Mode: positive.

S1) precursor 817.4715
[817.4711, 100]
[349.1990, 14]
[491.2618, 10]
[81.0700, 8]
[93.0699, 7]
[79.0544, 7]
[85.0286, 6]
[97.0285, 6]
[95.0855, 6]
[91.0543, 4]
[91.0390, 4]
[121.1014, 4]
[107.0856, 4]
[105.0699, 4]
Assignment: Fragments with one fitting formula: 121.1014 C9H13+, 107.0856 C8H11+, 105.0699 C8H9+, 97.0285 C5H5O2+, 95.0855 C7H11+, 93.0699 C7H9+, 91.0543 C7H7+, 91.0390 C3H7O3+, 85.0286 C4H5O2+, 81.0700 C6H9+, 79.0544 C6H7+. Often a marker: 91.0543 (benzyl or tropylium); isomers are possible. Retention 765 s.

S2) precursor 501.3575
[93.0699, 100] C7H9+
[501.3572, 91] C31H49O5+ (precursor)
[79.0544, 73] C6H7+
[81.0701, 70] C6H9+
[121.1012, 53] C9H13+
[91.0543, 33] C7H7+
[107.0856, 31] C8H11+
[95.0856, 31] C7H11+
[149.1327, 27] C11H17+
[159.1170, 19] C12H15+
[105.0699, 18] C8H9+
[131.0855, 18] C10H11+
[133.1013, 18] C10H13+
[119.0856, 16] C9H11+
Assignment: Ion formula probably C31H49O5+. Retention 774 s.

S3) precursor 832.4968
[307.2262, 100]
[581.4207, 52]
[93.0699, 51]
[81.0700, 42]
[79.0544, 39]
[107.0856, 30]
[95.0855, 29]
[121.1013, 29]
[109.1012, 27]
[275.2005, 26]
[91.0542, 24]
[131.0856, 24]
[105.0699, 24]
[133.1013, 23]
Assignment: Fragments with one fitting formula: 133.1013 C10H13+, 131.0856 C10H11+, 121.1013 C9H13+, 109.1012 C8H13+, 107.0856 C8H11+, 105.0699 C8H9+, 95.0855 C7H11+, 93.0699 C7H9+, 91.0542 C7H7+, 81.0700 C6H9+, 79.0544 C6H7+. Often a marker: 91.0542 (benzyl or tropylium); isomers are possible. Retention 786 s.

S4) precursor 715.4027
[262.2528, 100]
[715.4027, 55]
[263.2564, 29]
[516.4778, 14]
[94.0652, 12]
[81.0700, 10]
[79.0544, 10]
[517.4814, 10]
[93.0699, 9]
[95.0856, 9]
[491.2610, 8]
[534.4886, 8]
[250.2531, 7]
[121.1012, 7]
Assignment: Ion formula probably C38H60NaO11+. This ion alone may not settle the call. Some main peaks are unassigned, so the spectrum may be mixed. Retention 791 s.

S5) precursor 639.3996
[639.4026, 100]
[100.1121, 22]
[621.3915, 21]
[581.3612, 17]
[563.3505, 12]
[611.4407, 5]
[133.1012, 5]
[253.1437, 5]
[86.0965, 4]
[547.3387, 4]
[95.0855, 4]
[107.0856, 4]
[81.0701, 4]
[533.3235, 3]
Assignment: Ranked ion formulas (unconfirmed): C37H55N2O7+, score 0.53. If right, neutral C37H54N2O7, [M+H]+. Assuming C37H55N2O7+: peaks explained: 621.3915 C37H53N2O6+, 581.3612 C34H49N2O6+, 563.3505 C34H47N2O5+, 547.3387 C30H47N2O7+, 533.3235 C29H45N2O7+, 253.1437 C14H21O4+, 133.1012 C10H13+, 107.0856 C8H11+, 100.1121 C6H14N+, 95.0855 C7H11+, 86.0965 C5H12N+, 81.0701 C6H9+. Mass differences fit H2O to 621.3915. Retention 799 s.

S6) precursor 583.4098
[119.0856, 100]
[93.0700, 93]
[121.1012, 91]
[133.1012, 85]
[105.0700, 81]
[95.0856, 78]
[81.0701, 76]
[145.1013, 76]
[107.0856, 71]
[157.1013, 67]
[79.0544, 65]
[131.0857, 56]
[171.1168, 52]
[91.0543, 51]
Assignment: Ranked ion formulas (unconfirmed): C35H55N2O5+, score 0.35. Fragments with one fitting formula: 171.1168 C13H15+, 157.1013 C12H13+, 145.1013 C11H13+, 133.1012 C10H13+, 131.0857 C10H11+, 121.1012 C9H13+, 119.0856 C9H11+, 107.0856 C8H11+, 105.0700 C8H9+, 95.0856 C7H11+, 93.0700 C7H9+, 91.0543 C7H7+, 81.0701 C6H9+, 79.0544 C6H7+. Often a marker: 91.0543 (benzyl or tropylium); isomers are possible. Retention 841 s.

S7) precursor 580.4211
[227.1280, 100] C12H19O4+
[337.2734, 96] C21H37O3+
[163.1118, 71] C11H15O+
[545.3832, 62] C33H53O6+
[283.1537, 55] C15H23O5+
[95.0855, 51] C7H11+
[135.1169, 50] C10H15+
[93.0699, 35] C7H9+
[81.0700, 34] C6H9+
[107.0855, 30] C8H11+
[145.1012, 25] C11H13+
[79.0544, 21] C6H7+
[121.1014, 19] C9H13+
[109.1012, 15] C8H13+
Assignment: Ion formula probably C33H58NO7+. Retention 856 s.

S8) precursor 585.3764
[137.0599, 100] C8H9O2+
[81.0701, 80] C6H9+
[119.0857, 65] C9H11+
[267.1588, 58] C15H23O4+
[93.0699, 58] C7H9+
[95.0855, 57] C7H11+
[107.0856, 53] C8H11+
[105.0700, 51] C8H9+
[133.1013, 45] C10H13+
[145.1014, 44] C11H13+
[79.0545, 44] C6H7+
[121.1013, 38] C9H13+
[91.0543, 37] C7H7+
[147.1170, 36] C11H15+
Assignment: Ion formula probably C33H54NaO7+. Retention 858 s.

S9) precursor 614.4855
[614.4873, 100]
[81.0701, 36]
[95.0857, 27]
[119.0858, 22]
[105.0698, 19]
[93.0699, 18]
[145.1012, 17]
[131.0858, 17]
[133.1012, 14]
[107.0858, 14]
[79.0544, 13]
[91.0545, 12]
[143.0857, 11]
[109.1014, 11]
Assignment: Ion formula probably C39H65O5+. Retention 869 s.

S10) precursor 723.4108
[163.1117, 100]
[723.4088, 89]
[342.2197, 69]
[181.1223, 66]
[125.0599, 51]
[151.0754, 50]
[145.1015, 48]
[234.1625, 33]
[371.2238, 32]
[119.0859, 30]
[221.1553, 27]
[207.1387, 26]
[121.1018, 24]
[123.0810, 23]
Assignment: Ranked ion formulas (unconfirmed): C42H59O10+, score 0.74. If right, neutral C42H58O10, [M+H]+. Assuming C42H59O10+: peaks explained: 371.2238 C23H31O4+, 207.1387 C13H19O2+, 181.1223 C11H17O2+, 163.1117 C11H15O+, 151.0754 C9H11O2+, 145.1015 C11H13+, 125.0599 C7H9O2+, 123.0810 C8H11O+, 121.1018 C9H13+, 119.0859 C9H11+. Retention 886 s.

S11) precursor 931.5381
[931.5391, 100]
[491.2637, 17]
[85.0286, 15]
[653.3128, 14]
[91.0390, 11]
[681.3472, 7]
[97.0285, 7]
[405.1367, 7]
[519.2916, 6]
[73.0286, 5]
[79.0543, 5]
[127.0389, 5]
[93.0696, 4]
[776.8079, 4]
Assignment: Fragments with one fitting formula: 97.0285 C5H5O2+, 93.0696 C7H9+, 91.0390 C3H7O3+, 85.0286 C4H5O2+, 79.0543 C6H7+, 73.0286 C3H5O2+. Retention 900 s.

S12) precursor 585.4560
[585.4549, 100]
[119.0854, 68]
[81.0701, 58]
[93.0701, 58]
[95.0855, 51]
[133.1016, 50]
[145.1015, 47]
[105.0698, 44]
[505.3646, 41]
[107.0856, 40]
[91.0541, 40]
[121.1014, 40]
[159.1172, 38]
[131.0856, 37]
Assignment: Fragments with one fitting formula: 159.1172 C12H15+, 145.1015 C11H13+, 133.1016 C10H13+, 131.0856 C10H11+, 121.1014 C9H13+, 119.0854 C9H11+, 107.0856 C8H11+, 105.0698 C8H9+, 95.0855 C7H11+, 93.0701 C7H9+, 91.0541 C7H7+, 81.0701 C6H9+. Often a marker: 91.0541 (benzyl or tropylium); isomers are possible. Retention 915 s.

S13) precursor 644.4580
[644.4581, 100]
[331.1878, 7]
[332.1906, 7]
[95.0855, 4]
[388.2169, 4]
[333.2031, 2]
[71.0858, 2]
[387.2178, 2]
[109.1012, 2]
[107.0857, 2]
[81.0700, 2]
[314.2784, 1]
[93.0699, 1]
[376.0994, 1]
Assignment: Ion formula probably C37H64NaO7+. The selected precursor is its M+1 isotope peak. Retention 928 s.

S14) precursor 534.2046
[130.0500, 100] C5H8NO3+
[147.0765, 67] C5H11N2O3+
[84.0445, 49] C4H6NO+
[276.1187, 39] C10H18N3O6+
[168.0654, 23] C8H10NO3+
[405.1628, 18] C15H25N4O9+
[241.0825, 16] C10H13N2O5+
[213.0873, 14] C9H13N2O4+
[102.0551, 13] C4H8NO2+
[534.2054, 13] C20H32N5O12+ (precursor)
[259.0919, 12] C10H15N2O6+
[196.0613, 9]
[195.0765, 8] C9H11N2O3+
[101.0712, 7] C4H9N2O+
Assignment: Likely formula C20H31N5O12 ([M+H]+, ion C20H32N5O12+). Retention 936 s.
Possible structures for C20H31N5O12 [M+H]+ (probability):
4% NC(=O)CCC(NC(=O)C(CCC(=O)O)NC(=O)CCC(NC(=O)CCC(N)C(=O)O)C(=O)O)C(=O)O (in silico)
3% NC(=O)CCC(NC(=O)C(CCC(=O)O)NC(=O)C(CCC(=O)O)NC(=O)CCC(N)C(=O)O)C(=O)O (in silico)
3% NC(=O)CCC(NC(=O)C(CCC(=O)O)NC(=O)C(CCC(=O)O)NC(=O)C(N)CCC(=O)O)C(=O)O (in silico)
90% other

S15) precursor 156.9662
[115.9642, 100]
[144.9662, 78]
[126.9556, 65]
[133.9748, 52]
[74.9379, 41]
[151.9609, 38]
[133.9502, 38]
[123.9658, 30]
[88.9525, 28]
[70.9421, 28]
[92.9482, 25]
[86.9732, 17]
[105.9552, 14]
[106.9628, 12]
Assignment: Likely inorganic or metal-containing ion. Retention 968 s.

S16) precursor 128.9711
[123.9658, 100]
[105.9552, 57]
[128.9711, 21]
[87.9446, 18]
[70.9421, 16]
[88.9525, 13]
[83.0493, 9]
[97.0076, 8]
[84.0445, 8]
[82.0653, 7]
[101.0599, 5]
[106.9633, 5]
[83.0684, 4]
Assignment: Unknown. Retention 968 s.

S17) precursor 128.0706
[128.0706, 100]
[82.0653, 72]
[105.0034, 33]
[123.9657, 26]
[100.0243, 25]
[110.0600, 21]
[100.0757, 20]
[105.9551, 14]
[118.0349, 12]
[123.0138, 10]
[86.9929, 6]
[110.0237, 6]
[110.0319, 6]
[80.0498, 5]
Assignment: The ion is C6H10NO2+. Retention 978 s.

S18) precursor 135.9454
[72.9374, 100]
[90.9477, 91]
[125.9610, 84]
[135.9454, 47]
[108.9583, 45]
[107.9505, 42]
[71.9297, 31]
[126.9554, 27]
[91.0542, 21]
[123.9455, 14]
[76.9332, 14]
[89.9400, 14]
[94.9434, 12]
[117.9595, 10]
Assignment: Likely inorganic or metal-containing ion. Retention 978 s.

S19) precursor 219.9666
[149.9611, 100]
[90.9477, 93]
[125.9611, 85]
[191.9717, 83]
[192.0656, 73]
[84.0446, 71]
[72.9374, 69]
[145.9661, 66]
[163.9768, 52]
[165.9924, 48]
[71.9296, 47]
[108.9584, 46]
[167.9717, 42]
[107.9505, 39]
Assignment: Likely inorganic or metal-containing ion. Retention 984 s.

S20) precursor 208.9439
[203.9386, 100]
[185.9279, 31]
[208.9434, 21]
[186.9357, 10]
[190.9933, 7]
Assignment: Likely inorganic or metal-containing ion. Retention 997 s.

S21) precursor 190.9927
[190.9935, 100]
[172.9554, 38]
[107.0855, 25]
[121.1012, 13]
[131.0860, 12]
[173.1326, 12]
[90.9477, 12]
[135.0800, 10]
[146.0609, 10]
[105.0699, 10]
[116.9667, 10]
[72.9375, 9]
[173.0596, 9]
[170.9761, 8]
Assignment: No confident match or formula. Retention 1001 s.

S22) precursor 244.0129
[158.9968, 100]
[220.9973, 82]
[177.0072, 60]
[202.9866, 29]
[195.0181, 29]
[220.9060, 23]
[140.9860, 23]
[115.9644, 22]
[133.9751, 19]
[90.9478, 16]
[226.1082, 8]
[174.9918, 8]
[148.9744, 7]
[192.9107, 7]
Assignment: Likely metal adduct ion. Retention 1033 s.

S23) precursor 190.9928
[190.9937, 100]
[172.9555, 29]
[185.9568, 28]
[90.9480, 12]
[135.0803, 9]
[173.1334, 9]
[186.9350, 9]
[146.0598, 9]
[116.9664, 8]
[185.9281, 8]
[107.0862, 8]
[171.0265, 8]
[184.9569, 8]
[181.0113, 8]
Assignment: Unknown. Retention 1040 s.

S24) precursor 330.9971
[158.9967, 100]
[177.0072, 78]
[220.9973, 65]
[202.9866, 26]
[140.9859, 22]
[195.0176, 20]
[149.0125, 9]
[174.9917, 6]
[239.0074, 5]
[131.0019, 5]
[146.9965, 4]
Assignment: Likely metal adduct ion. Retention 1041 s.

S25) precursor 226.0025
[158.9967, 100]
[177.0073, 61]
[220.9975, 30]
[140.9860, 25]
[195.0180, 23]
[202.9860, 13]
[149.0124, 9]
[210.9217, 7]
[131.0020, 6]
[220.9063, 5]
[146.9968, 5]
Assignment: Likely metal adduct ion. Retention 1044 s.

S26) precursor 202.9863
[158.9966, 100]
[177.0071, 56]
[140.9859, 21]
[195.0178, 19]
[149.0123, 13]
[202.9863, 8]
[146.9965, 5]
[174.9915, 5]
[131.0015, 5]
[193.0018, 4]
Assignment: Likely metal adduct ion. Retention 1055 s.

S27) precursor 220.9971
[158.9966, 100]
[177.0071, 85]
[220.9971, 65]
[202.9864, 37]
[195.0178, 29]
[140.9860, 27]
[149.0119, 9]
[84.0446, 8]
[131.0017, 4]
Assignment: Likely metal adduct ion. Retention 1055 s.

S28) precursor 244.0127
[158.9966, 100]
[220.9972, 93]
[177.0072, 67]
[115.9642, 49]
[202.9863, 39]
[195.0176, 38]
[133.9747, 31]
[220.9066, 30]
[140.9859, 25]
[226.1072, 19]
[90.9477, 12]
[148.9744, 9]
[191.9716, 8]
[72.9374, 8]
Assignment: Likely metal adduct ion. Retention 1061 s.

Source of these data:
Source: Solanum lycopersicum
MS platform: Q Exactive
Preparation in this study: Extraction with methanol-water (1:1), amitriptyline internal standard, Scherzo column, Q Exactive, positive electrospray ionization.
Sample metadata: method: Scherzo column, positive ESI, Q Exactive; material: Leaves; extract: methanol-water (1:1)
Title: Tomato Endophyte Positive Mode
Tags: Tomato, Endophyte
Repository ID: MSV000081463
